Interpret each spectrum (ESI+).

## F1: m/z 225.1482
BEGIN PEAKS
(99.0440, 121) C5H7O2+
(121.0630, 44)
(121.0997, 45)
(123.0810, 91) C8H11O+
(133.8425, 41)
(137.0948, 73)
(138.0957, 44)
(139.0742, 31)
(147.1189, 44)
(149.0945, 67)
(150.0556, 33)
(155.1039, 58)
(159.0660, 54)
(165.1294, 64)
(166.1294, 38)
(167.1020, 51)
(173.0915, 33)
(177.0119, 32)
(207.1387, 999) C13H19O2+
(208.1407, 64)
(209.1495, 57)
(225.1479, 448) C13H21O3+ precursor
END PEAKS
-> Ion C13H21O3+, likely [M+H]+ of C13H20O3; structure open. (p = 0.82). RT 3.0 min.
Ranked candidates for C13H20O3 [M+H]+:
9% Annuionone A, CC(=O)CCC1C2(C)COC1(C)CC(=O)C2
5% Cadopherone D, CCC(C)C1=C2C(=O)OCC2C(C)C(C)O1
4% CC(C)C1(O)CCCC2=C1C(=O)CC2(C)O
3% 3,4-Dihydroxy-beta-ionone, CC(=O)C=CC1=C(C)C(O)C(O)CC1(C)C
79% none of these

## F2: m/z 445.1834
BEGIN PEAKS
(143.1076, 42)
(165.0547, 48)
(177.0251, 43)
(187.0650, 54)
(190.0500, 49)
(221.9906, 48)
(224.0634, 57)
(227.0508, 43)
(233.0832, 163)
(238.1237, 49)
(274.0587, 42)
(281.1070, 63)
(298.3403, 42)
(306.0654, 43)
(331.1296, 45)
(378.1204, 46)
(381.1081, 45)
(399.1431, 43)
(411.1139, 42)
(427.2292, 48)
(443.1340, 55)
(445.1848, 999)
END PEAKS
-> Best ion formula, uncertain: C22H30NaO8+. This scan alone may not settle the call. RT 3.0 min.

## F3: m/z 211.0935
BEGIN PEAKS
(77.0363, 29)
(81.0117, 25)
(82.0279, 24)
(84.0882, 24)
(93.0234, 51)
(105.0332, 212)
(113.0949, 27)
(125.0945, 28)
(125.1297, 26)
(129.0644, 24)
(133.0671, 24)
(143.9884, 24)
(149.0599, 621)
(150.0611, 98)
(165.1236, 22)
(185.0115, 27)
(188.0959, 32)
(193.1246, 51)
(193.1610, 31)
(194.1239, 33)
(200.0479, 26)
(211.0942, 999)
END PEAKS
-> Best ion formula, uncertain: C9H16NaO4+. This scan alone may not settle the call. RT 3.0 min.

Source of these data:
Source: Homo sapiens
MS platform: maXis
Sample metadata: material: feces
Data set: Danone fermentation study
